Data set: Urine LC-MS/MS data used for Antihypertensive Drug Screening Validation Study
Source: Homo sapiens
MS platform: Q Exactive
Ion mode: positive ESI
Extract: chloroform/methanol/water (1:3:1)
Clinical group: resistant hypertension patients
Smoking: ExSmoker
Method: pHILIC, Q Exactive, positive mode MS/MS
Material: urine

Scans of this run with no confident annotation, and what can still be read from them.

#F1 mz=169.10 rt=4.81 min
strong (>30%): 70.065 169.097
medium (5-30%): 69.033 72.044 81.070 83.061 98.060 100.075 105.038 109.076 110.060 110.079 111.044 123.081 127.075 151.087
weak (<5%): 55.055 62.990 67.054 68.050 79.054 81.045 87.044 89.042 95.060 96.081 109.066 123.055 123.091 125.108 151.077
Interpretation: Fragments with one fitting formula: 81.070 C6H9+.

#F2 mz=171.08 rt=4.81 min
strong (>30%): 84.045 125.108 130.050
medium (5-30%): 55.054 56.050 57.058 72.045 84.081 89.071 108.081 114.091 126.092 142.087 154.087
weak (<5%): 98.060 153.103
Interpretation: Fragments with one fitting formula: 108.081 C7H10N+, 55.054 C4H7+.

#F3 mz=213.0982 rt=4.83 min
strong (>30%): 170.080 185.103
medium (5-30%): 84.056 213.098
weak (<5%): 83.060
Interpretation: Fragments with one fitting formula: 84.056 C3H6N3+.

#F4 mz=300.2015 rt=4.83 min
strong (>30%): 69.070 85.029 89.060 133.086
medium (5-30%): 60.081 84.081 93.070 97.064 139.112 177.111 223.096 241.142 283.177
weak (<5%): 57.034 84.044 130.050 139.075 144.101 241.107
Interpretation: Fragments with one fitting formula: 139.112 C9H15O+, 97.064 C6H9O+, 93.070 C7H9+, 89.060 C4H9O2+, 85.029 C4H5O2+, 84.081 C5H10N+, 69.070 C5H9+, 60.081 C3H10N+. Often a marker: 89.060 (polyethylene glycol unit), 85.029 (the acylcarnitine marker); isomers are possible.

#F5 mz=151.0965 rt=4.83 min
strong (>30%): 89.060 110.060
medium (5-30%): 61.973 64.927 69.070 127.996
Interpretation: Fragments with one fitting formula: 89.060 C4H9O2+. Often a marker: 89.060 (polyethylene glycol unit); isomers are possible.

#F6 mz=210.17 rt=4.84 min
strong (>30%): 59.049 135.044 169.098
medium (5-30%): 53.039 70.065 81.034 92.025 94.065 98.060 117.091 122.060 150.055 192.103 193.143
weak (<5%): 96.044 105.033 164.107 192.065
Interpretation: Unknown.

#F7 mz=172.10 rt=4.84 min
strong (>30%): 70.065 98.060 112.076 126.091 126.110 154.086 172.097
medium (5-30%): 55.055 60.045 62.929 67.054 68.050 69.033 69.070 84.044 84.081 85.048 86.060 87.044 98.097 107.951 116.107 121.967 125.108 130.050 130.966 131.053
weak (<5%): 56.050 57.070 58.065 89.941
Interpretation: No confident match or formula.

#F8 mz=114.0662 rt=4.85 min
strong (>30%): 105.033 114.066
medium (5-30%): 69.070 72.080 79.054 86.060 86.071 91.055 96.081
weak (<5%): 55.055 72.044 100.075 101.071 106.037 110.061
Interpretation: Fragments with one fitting formula: 86.071 C3H8N3+, 86.060 C4H8NO+, 72.044 C3H6NO+, 69.070 C5H9+, 55.055 C4H7+.

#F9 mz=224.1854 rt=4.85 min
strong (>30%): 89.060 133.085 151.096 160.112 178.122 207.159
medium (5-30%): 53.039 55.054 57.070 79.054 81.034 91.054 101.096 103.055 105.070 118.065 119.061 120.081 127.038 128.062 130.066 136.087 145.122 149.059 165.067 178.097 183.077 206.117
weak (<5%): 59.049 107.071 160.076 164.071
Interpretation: Not annotated.

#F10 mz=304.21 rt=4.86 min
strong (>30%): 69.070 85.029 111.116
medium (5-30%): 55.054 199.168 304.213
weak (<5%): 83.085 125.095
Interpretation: Fragments with one fitting formula: 111.116 C8H15+, 85.029 C4H5O2+, 69.070 C5H9+, 55.054 C4H7+.

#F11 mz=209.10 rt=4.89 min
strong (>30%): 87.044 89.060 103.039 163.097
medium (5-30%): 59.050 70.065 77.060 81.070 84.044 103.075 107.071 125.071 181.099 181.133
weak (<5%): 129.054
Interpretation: Fragments with one fitting formula: 125.071 C6H9N2O+, 103.075 C5H11O2+, 103.039 C4H7O3+, 89.060 C4H9O2+, 84.044 C4H6NO+, 81.070 C6H9+, 77.060 C3H9O2+, 70.065 C4H8N+, 59.050 C3H7O+. Often a marker: 89.060 (polyethylene glycol unit), 84.044 (glutamate or glutamine fragment), 70.065 (proline immonium); isomers are possible.

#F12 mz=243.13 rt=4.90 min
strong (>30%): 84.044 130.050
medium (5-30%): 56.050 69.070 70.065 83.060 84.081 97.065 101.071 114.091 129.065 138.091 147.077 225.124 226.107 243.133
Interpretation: Fragments with one fitting formula: 147.077 C5H11N2O3+, 114.091 C6H12NO+, 101.071 C4H9N2O+, 84.081 C5H10N+, 70.065 C4H8N+, 69.070 C5H9+, 56.050 C3H6N+.

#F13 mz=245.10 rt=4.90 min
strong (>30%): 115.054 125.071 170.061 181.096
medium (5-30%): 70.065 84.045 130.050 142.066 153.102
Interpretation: Fragments with one fitting formula: 153.102 C8H13N2O+, 125.071 C6H9N2O+, 115.054 C9H7+, 84.045 C4H6NO+, 70.065 C4H8N+. Often a marker: 84.045 (glutamate or glutamine fragment), 70.065 (proline immonium); isomers are possible.

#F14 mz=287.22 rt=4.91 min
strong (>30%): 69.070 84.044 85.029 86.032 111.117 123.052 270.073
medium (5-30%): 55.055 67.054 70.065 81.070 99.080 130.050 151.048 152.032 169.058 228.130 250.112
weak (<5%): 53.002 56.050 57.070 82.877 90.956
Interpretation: Fragments with one fitting formula: 111.117 C8H15+, 99.080 C6H11O+, 85.029 C4H5O2+, 84.044 C4H6NO+, 81.070 C6H9+, 70.065 C4H8N+, 69.070 C5H9+, 67.054 C5H7+, 55.055 C4H7+. Often a marker: 84.044 (glutamate or glutamine fragment); isomers are possible.

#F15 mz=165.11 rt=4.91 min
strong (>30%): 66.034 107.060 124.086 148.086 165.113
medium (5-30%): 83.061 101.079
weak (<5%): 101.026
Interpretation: Fragments with one fitting formula: 83.061 C4H7N2+.

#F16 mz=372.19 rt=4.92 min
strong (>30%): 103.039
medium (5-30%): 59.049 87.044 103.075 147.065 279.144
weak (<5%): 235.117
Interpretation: Fragments with one fitting formula: 147.065 C6H11O4+, 103.075 C5H11O2+, 103.039 C4H7O3+, 87.044 C4H7O2+, 59.049 C3H7O+.
